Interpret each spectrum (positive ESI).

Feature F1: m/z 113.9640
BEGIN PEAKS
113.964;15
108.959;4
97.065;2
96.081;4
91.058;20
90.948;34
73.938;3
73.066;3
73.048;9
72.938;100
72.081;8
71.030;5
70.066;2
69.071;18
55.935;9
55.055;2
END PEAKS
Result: Probably not a sample metabolite as such: iron adduct ion, FeC2H4NO+. Retention 105 s.

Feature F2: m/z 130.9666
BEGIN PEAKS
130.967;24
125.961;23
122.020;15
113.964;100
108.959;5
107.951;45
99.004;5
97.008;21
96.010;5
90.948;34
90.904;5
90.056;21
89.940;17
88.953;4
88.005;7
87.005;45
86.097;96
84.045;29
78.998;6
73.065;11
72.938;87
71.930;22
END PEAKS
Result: Probably not a sample metabolite as such: iron adduct ion, FeC2H5NO2+. Retention 107 s.

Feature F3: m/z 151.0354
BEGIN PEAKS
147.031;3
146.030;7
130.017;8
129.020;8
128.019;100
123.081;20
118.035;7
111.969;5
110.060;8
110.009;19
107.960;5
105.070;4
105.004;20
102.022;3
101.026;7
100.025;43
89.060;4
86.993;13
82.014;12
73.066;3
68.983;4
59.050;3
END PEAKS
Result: Probably not a sample metabolite as such: magnesium adduct ion, MgC5H7N2O2+. Retention 108 s.

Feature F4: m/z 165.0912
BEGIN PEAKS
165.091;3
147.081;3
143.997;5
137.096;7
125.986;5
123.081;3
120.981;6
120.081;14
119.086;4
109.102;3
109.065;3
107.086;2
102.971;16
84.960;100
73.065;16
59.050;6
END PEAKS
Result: By mass alone: 137.096 C9H13O+, 120.081 C8H10N+. Retention 108 s.

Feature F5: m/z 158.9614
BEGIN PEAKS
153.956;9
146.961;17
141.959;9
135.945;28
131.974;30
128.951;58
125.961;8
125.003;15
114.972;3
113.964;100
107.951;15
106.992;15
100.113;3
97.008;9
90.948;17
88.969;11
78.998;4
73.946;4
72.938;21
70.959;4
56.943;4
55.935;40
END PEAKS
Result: Likely inorganic or metal-containing ion. Retention 109 s.

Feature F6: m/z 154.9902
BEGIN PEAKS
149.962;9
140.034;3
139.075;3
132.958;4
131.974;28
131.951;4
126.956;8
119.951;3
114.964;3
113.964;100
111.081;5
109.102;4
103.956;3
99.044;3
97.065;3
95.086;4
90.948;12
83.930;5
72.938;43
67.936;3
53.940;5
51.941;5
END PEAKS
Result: Likely inorganic or metal-containing ion. Retention 109 s.

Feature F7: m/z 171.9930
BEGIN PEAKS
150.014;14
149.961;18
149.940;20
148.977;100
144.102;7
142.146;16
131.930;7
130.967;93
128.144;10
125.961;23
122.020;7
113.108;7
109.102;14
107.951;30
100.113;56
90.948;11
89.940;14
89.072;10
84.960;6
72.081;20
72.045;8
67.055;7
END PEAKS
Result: Likely inorganic or metal-containing ion. Retention 112 s.

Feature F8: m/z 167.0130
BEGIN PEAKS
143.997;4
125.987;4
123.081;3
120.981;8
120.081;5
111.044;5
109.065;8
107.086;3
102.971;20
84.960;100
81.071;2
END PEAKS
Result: Likely inorganic or metal-containing ion. Retention 114 s.

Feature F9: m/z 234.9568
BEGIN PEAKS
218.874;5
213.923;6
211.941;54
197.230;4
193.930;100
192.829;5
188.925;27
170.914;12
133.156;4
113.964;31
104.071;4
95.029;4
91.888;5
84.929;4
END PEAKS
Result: Likely inorganic or metal-containing ion. Retention 114 s.

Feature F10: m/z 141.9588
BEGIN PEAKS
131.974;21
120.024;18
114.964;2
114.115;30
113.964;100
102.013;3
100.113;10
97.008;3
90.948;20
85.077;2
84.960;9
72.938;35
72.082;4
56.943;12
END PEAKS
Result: Likely inorganic or metal-containing ion. Retention 117 s.

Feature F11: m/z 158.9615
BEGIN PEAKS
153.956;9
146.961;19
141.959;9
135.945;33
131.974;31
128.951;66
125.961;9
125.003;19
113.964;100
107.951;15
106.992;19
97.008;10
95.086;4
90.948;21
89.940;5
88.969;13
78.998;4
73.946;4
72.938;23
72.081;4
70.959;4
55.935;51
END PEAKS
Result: Likely inorganic or metal-containing ion. Retention 120 s.

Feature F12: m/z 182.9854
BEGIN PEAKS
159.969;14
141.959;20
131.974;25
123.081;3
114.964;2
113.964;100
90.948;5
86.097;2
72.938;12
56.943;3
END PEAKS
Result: Likely inorganic or metal-containing ion. Retention 122 s.

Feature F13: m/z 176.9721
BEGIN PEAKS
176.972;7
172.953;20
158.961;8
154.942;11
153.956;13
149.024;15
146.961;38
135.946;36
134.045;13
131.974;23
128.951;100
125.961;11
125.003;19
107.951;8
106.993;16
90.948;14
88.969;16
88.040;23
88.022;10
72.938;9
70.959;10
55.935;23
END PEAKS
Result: Likely inorganic or metal-containing ion. Retention 123 s.

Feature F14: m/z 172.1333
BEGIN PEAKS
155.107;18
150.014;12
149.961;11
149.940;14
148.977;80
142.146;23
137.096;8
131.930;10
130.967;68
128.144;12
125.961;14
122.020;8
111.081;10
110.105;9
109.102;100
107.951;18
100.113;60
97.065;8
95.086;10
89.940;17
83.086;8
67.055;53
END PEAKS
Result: The ion is C9H18NO2+. Much of the strong signal is not assigned to this ion. Retention 128 s.

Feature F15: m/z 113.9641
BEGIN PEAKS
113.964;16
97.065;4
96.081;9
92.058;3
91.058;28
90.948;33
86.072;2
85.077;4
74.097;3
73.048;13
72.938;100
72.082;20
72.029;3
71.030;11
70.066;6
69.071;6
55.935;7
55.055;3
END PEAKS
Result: Probably not a sample metabolite as such: iron adduct ion, FeC2H4NO+. Retention 129 s.

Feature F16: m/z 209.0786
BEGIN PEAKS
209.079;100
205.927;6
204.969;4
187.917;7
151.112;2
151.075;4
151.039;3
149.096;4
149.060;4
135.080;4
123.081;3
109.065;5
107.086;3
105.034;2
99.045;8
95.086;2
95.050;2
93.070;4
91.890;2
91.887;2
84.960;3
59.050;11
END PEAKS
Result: C9H14NaO4+; most likely C9H14O4 as [M+Na]+. No structure assigned. A better scan would help confirm this. Retention 135 s.
Fragment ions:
  59.050 = C3H7O+
  93.070 = C7H9+
  95.050 = C6H7O+
  95.086 = C7H11+
  99.045 = C5H7O2+
  105.034 = C7H5O+
  107.086 = C8H11+
  109.065 = C7H9O+
  123.081 = C8H11O+ loss of CH3NaO3
  135.080 = C9H11O+ loss of H3NaO3
  149.060 = C9H9O2+ loss of H5NaO2
  151.075 = C9H11O2+ loss of H3NaO2
  209.079 = C9H14NaO4+ precursor

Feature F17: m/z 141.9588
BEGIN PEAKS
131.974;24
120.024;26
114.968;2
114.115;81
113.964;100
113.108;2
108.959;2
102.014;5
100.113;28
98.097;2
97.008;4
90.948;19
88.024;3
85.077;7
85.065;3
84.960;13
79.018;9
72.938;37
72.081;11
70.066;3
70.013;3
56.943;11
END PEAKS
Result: Likely inorganic or metal-containing ion. Retention 139 s.

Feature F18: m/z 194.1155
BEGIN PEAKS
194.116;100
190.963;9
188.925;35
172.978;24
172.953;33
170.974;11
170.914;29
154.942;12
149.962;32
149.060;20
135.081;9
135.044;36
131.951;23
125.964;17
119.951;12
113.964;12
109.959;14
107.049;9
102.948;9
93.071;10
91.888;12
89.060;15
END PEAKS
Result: Likely inorganic or metal-containing ion. A better scan would help confirm this. Retention 140 s.

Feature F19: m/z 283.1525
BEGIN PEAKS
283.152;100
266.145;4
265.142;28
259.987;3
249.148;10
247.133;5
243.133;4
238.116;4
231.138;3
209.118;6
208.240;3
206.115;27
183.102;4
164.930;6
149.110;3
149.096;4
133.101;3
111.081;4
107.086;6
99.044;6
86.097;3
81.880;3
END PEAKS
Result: Mass differences fit H2O to 265.142, 2 H2O to 247.133. By mass alone: 149.096 C10H13O+, 133.101 C10H13+, 111.081 C7H11O+, 107.086 C8H11+, 99.044 C5H7O2+, 86.097 C5H12N+. Retention 141 s.

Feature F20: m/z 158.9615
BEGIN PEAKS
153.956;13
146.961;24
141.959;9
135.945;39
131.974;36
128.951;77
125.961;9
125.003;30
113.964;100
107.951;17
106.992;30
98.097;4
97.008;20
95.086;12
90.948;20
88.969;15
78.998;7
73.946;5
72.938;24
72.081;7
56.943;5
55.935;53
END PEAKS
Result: Likely inorganic or metal-containing ion. Retention 142 s.

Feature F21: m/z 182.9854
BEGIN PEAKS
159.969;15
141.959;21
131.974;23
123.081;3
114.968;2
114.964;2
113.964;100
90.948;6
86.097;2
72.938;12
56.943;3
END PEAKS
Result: Likely inorganic or metal-containing ion. Retention 145 s.

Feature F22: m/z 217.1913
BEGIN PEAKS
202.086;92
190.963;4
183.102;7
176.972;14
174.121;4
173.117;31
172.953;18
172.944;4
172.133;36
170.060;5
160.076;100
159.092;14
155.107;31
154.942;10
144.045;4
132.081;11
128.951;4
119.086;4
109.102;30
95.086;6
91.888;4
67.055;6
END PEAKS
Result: Tentative composition C11H25N2O2+. This ion alone may not settle the call. Much of the strong signal is not assigned to this ion. Retention 147 s.

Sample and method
Source: Homo sapiens
Instrument: Q Exactive
Study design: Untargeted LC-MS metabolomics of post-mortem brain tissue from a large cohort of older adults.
This injection: material: brain tissue
Study: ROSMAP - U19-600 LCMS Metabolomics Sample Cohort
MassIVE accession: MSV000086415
